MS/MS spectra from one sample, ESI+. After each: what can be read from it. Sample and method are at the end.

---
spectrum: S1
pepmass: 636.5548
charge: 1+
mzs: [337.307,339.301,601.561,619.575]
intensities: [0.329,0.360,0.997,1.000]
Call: Likely inorganic or metal-containing ion. Estimated probability 0.80. Retention time: 22.5 min.

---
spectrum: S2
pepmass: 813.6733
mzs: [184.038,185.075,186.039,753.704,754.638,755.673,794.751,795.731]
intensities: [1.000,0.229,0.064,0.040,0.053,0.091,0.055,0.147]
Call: Best ion formula, uncertain: C47H92N2O6P+. The selected precursor is its M+2 isotope peak. Retention time: 22.5 min.

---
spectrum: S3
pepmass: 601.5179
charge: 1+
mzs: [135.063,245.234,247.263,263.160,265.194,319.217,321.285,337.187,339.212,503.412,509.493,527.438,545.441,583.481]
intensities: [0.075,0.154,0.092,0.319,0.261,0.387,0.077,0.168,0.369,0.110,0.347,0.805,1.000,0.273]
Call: Best ion formula, uncertain: C39H69O4+. Some main peaks are unassigned, so the spectrum may be mixed. Retention time: 22.5 min.

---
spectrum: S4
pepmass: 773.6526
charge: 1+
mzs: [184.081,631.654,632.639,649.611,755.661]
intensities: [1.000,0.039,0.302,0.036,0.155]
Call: Ion formula C44H90N2O6P+; adduct and structure open. This scan alone may not settle the call. Retention time: 22.5 min.

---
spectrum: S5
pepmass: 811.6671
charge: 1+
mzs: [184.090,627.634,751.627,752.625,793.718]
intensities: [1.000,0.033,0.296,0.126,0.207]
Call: Best ion formula, uncertain: C47H92N2O6P+. This scan alone may not settle the call. Retention time: 22.6 min.

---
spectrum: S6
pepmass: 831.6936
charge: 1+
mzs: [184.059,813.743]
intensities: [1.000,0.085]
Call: Best ion formula, uncertain: C47H96N2O7P+. This scan alone may not settle the call. Retention time: 22.6 min.

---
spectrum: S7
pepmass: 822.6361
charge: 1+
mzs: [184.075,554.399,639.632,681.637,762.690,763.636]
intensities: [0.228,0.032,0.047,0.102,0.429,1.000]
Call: Tentatively the lipid PC O-40:5 (C48H88NO7P, [M+H]+). This scan alone may not settle the call. Estimated probability 0.52. Retention time: 22.6 min.
Peaks:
- 184.075 C12H10NO+
- 763.636 C47H88O5P+

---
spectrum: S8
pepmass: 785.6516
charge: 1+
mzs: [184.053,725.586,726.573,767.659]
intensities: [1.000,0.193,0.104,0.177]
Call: Probably SM 40:2;O2, C45H89N2O6P, as [M+H]+. This scan alone may not settle the call. Estimated probability 0.73. Retention time: 22.6 min.
Peaks:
- 725.586 C43H82O6P+

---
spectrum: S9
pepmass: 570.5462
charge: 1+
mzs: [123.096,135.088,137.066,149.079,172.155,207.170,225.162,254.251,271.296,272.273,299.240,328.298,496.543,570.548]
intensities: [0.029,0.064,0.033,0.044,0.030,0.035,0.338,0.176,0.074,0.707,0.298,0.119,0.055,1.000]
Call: Best ion formula, uncertain: C35H72NO4+. This scan alone may not settle the call. Retention time: 22.7 min.

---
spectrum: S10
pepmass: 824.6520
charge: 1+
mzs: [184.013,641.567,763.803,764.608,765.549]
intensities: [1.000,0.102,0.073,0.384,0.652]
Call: Best ion formula, uncertain: C48H91NO7P+. Class: Glycerophospholipids. This scan alone may not settle the call. Estimated probability 0.79. Retention time: 22.7 min.
Peaks:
- 641.567 C46H73O+
- 764.608 C46H85O6P+•

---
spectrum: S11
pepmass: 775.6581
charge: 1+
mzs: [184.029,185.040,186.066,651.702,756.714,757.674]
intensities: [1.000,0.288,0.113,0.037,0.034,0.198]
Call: Best ion formula, uncertain: C44H90N2O6P+. The selected precursor is its M+2 isotope peak. Retention time: 22.7 min.

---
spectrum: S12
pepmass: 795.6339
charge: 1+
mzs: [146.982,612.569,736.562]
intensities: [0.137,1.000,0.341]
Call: Likely formula C44H89N2O6P ([M+Na]+, ion C44H89N2NaO6P+). Class: Sphingolipids. Estimated probability 0.76. Retention time: 22.7 min.
Peaks:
- 146.982 C2H5NaO4P+
- 736.562 C41H80NNaO6P+

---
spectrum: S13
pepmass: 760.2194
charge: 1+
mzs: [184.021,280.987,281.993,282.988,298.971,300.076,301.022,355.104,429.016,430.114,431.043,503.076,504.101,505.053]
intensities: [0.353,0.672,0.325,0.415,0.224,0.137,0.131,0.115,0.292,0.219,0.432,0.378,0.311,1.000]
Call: Likely siloxane background ion. This scan alone may not settle the call. Estimated probability 0.93. Retention time: 22.8 min.

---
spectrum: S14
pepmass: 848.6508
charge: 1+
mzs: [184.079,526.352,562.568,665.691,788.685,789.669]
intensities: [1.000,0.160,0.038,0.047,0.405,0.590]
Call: Best ion formula, uncertain: C50H91NO7P+. This scan alone may not settle the call. Some main peaks are unassigned, so the spectrum may be mixed. Retention time: 22.8 min.

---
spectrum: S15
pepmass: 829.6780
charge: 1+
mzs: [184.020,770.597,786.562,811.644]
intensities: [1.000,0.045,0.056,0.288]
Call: Best ion formula, uncertain: C47H94N2O7P+. This scan alone may not settle the call. Retention time: 22.8 min.

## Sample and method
Species: Homo sapiens
Acquired on: LTQ Velos ETD
Material: blood plasma
Method: LC-MS/MS lipidomics positive mode
Clinical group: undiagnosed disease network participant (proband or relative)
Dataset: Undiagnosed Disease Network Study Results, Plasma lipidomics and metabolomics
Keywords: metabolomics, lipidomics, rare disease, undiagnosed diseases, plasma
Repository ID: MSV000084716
